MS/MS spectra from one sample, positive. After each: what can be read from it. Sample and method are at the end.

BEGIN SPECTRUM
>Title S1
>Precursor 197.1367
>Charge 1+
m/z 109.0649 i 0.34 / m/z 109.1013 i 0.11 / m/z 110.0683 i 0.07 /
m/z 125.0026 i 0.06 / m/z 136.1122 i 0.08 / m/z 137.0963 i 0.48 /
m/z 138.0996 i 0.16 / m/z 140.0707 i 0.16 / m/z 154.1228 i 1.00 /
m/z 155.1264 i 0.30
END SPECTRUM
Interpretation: Composition C11H18NO2+; not identified further. The selected precursor is its M+1 isotope peak. It comes off at 142 s.

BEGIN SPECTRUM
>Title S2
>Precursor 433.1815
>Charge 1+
m/z 166.0501 i 1.00 ann C8H8NO3+ / m/z 167.0536 i 0.09 / m/z 178.0527 i 0.09 /
m/z 181.0374 i 0.09 / m/z 194.0450 i 0.23 ann C9H8NO4+ / m/z 195.0522 i 0.09 /
m/z 196.0606 i 0.61 ann C9H10NO4+ / m/z 224.0555 i 0.11 ann C10H10NO5+ / m/z 226.0718 i 0.06 ann C10H12NO5+ /
m/z 266.1132 i 0.21 ann C14H18O5+•
END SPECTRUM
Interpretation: Ion C18H29N2O10+, likely [M+NH4]+ of C18H25NO10; structure open. It comes off at 142 s.

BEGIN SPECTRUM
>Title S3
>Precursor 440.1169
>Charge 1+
m/z 95.0105 i 0.26 ann C3H4NaO2+ / m/z 113.0211 i 0.29 ann C3H6NaO3+ / m/z 140.0702 i 0.42 ann C7H10NO2+ /
m/z 141.0525 i 0.27 ann C5H10NaO3+ / m/z 157.0473 i 0.30 ann C5H10NaO4+ / m/z 169.0473 i 0.51 ann C6H10NaO4+ /
m/z 185.0425 i 0.34 ann C6H10NaO5+ / m/z 246.0373 i 0.57 ann C10H9NNaO5+ / m/z 307.1280 i 0.35 /
m/z 409.0984 i 1.00 ann C16H20NNaO10+•
END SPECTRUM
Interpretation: Ion C17H23NNaO11+, likely [M+Na]+ of C17H23NO11; structure open. It comes off at 143 s.
Structure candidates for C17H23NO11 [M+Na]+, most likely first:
  HDM2BOA-glucoside, COc1ccc2c(c1OC)OC(OC1OC(CO)C(O)C(O)C1O)C(=O)N2OC: 0.44
  other: 0.56

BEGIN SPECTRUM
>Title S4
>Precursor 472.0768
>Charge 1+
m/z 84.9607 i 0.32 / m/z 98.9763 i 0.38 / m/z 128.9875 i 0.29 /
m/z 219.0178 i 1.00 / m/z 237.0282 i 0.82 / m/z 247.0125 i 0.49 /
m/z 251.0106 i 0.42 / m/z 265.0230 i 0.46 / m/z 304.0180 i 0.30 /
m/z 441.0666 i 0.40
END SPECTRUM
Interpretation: Likely metal adduct ion. It comes off at 143 s.

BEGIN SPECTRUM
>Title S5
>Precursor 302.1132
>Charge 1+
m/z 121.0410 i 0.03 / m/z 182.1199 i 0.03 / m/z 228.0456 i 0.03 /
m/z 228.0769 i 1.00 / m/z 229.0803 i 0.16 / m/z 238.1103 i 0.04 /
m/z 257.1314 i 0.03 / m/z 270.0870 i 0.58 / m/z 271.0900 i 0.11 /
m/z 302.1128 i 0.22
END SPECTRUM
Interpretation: Precursor loses CH4O to 270.0870. Candidate ion formulas, none certain: C15H16N3O4+ (score 0.69, explains 58%). The first would be C15H15N3O4 as [M+H]+. Assuming C15H16N3O4+: main product ions: 270.0870 C14H12N3O3+, 228.0769 C12H10N3O2+. It comes off at 144 s.

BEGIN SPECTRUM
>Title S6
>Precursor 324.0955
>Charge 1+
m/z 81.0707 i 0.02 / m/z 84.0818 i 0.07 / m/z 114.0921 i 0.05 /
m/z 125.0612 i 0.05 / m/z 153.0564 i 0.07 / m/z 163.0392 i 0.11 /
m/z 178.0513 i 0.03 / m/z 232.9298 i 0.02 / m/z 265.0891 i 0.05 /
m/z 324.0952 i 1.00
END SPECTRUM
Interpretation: By mass alone: 114.0921 C6H12NO+, 84.0818 C5H10N+, 81.0707 C6H9+. Possible markers: 84.0818 (lysine or pipecolate immonium). It comes off at 144 s.

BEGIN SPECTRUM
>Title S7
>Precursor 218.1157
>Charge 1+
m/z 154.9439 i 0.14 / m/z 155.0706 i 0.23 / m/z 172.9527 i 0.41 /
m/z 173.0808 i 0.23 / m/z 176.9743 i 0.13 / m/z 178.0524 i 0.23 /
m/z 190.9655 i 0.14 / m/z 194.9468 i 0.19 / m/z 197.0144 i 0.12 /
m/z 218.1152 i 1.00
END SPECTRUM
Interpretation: Tentative composition C11H17NNaO2+. A better scan would help confirm this. It comes off at 144 s.

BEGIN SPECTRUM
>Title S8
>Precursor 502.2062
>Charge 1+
m/z 84.0819 i 0.02 / m/z 140.0695 i 0.03 ann C7H10NO2+ / m/z 217.0508 i 0.02 /
m/z 232.0709 i 0.64 ann C11H13NaO4+• / m/z 233.0770 i 0.16 / m/z 248.0923 i 0.03 ann C13H14NO4+ /
m/z 262.1094 i 0.11 ann C14H16NO4+ / m/z 292.1161 i 0.18 / m/z 487.4843 i 0.02 /
m/z 502.2045 i 1.00 ann precursor
END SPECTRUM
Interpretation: Ion C24H33NNaO9+, likely [M+Na]+ of C24H33NO9; structure open. It comes off at 145 s.
Structure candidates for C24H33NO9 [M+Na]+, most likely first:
  COc1cc(C(NCCO)C(CO)Oc2c(OC)cc(C=CCO)cc2OC)cc(OC)c1O (in silico): 0.20
  other: 0.80

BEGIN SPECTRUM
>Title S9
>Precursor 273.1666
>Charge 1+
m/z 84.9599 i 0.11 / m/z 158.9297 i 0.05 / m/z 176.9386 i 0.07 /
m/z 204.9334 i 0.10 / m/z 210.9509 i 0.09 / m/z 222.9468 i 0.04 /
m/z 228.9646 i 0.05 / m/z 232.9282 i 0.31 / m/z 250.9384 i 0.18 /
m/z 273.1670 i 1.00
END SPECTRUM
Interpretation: Likely inorganic or metal-containing ion. It comes off at 145 s.

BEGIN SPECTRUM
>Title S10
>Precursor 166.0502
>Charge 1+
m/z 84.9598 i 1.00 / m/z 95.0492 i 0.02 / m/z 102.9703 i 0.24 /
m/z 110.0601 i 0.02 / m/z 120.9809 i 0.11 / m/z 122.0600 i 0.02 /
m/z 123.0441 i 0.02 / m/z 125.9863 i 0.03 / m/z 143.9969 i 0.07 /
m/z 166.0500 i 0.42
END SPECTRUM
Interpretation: Tentative composition C8H8NO3+. May be an in-source fragment. Much of the strong signal is not assigned to this ion. It comes off at 145 s.

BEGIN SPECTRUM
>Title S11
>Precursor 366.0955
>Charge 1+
m/z 90.9775 i 0.13 / m/z 109.1021 i 0.05 ann C8H13+ / m/z 127.1127 i 0.07 /
m/z 136.0631 i 0.04 / m/z 178.0520 i 0.04 / m/z 334.0686 i 0.67 ann C17H13NNaO5+ /
m/z 335.0741 i 0.32 / m/z 336.0834 i 0.49 ann C17H15NNaO5+ / m/z 337.0935 i 0.11 ann C17H16NNaO5+• /
m/z 366.0953 i 1.00 ann precursor
END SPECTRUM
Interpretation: Ion C18H17NNaO6+, likely [M+Na]+ of C18H17NO6; structure open. It comes off at 146 s.

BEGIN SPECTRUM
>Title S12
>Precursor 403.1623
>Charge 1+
m/z 152.0708 i 0.36 ann C8H10NO2+ / m/z 166.0501 i 0.76 ann C8H8NO3+ / m/z 179.0817 i 0.33 ann C9H11N2O2+ /
m/z 194.0450 i 0.85 ann C9H8NO4+ / m/z 195.0487 i 0.38 / m/z 219.0766 i 0.27 ann C11H11N2O3+ /
m/z 236.1032 i 1.00 ann C11H14N3O3+ / m/z 240.0862 i 0.25 ann C11H14NO5+ / m/z 344.1232 i 0.20 ann C17H18N3O5+ /
m/z 358.1403 i 0.37 ann C18H20N3O5+
END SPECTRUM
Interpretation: Tentative composition C19H23N4O6+. It comes off at 146 s.

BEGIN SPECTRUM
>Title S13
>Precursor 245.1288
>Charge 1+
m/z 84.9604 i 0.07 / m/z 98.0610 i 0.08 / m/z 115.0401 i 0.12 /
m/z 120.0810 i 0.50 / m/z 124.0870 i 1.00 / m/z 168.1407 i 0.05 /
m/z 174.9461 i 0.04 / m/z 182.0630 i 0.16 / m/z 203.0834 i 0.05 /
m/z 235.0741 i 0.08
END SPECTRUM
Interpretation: By mass alone: 120.0810 C8H10N+, 98.0610 C5H8NO+. Possible markers: 120.0810 (phenylalanine immonium). It comes off at 146 s.

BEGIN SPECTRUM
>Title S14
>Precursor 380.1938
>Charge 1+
m/z 123.1185 i 0.10 / m/z 143.0962 i 0.18 / m/z 152.0569 i 1.00 ann C5H6N5O+ /
m/z 202.1101 i 0.12 / m/z 216.1265 i 0.08 / m/z 250.1585 i 0.15 /
m/z 331.0877 i 0.11 / m/z 362.1834 i 0.49 ann C17H24N5O4+ / m/z 363.1925 i 0.12 ann C17H25N5O4+• /
m/z 380.1941 i 0.29 ann precursor
END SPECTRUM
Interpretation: Tentative composition C17H26N5O5+. It comes off at 147 s.

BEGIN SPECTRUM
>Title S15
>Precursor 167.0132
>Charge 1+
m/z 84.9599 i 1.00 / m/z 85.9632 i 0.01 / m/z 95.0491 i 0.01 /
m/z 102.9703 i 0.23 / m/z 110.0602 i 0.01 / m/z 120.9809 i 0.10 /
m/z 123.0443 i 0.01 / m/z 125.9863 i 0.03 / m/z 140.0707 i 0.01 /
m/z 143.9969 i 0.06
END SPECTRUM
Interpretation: Likely inorganic or metal-containing ion. It comes off at 148 s.

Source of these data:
Species: Zea mays
MS platform: Q-Exactive
Preparation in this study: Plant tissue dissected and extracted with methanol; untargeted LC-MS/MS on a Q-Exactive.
Extract: methanol
Material: corn plant tissue
Treatment: untreated control
Study: Corn-Bacillus Interaction V
MassIVE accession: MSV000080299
